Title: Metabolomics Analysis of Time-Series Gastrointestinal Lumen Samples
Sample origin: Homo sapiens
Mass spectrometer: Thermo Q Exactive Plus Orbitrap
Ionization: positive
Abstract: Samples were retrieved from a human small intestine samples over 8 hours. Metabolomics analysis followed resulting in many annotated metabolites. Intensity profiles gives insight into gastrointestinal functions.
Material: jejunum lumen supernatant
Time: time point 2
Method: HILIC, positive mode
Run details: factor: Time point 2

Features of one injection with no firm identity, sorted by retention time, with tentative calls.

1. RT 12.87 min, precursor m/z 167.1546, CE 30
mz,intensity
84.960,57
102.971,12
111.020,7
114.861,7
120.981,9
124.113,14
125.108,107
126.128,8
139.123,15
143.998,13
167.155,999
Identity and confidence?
Composition C10H19N2+; not identified further. A better scan would help confirm this.
Assigned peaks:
  m/z 167.155 C10H19N2+ (precursor)
  m/z 139.123 C8H15N2+
  m/z 126.128 C8H16N+
  m/z 125.108 C7H13N2+
  m/z 124.113 C8H14N+

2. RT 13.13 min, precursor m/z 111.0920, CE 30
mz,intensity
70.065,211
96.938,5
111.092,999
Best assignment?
Composition C6H11N2+; not identified further. A better scan would help confirm this.
Assigned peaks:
  m/z 111.092 C6H11N2+ (precursor)
  m/z 70.065 C4H8N+

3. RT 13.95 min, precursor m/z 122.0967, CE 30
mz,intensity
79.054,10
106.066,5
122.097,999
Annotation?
Likely formula C8H11N ([M+H]+, ion C8H12N+). A better scan would help confirm this.
Chance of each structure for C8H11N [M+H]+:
  2,4,6-Trimethylpyridine, Cc1cc(C)nc(C)c1: 33%
  2,5-Xylidine, Cc1ccc(C)c(N)c1: 7%
  2,4-Dimethylaniline, Cc1ccc(N)c(C)c1: 6%
  none of these: 54%
Assigned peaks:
  m/z 122.097 C8H12N+ (precursor)
  m/z 106.066 C7H8N+
  m/z 79.054 C6H7+

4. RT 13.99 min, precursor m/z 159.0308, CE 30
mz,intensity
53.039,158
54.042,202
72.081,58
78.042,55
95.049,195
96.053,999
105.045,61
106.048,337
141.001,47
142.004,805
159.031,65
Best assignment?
Losses from the precursor: NH3 to 142.004. Small ions: 95.049 C6H7O+, 53.039 C4H5+. No confident formula. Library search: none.

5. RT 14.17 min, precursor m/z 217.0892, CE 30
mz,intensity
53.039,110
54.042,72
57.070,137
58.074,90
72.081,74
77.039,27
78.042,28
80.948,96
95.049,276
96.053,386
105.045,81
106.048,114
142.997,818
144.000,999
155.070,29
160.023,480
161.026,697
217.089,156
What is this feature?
Likely magnesium adduct ion: MgC4H16N3O4Na+.

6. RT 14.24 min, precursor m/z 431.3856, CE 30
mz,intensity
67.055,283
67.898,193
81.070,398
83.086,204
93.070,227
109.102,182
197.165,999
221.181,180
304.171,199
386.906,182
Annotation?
Formula candidates: C24H51N2O4+ (score 0.68, explains 59%). Assuming C24H51N2O4+: fragments: 197.165 C11H21N2O+, 109.102 C8H13+, 93.070 C7H9+, 83.086 C6H11+, 81.070 C6H9+, 67.055 C5H7+. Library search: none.

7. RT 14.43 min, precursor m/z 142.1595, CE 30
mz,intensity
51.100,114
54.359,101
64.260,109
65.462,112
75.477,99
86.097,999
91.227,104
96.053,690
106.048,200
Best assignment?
Composition C9H20N+; not identified further. Some main peaks are unassigned, so the spectrum may be mixed.

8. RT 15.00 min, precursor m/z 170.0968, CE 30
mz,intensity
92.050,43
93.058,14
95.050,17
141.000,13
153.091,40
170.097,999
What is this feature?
Composition C12H12N+; not identified further.

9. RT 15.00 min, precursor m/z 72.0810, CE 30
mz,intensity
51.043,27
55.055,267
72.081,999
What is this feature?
Composition C4H10N+; not identified further. A better scan would help confirm this.
Assigned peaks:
  m/z 72.081 C4H10N+ (precursor)
  m/z 55.055 C4H7+
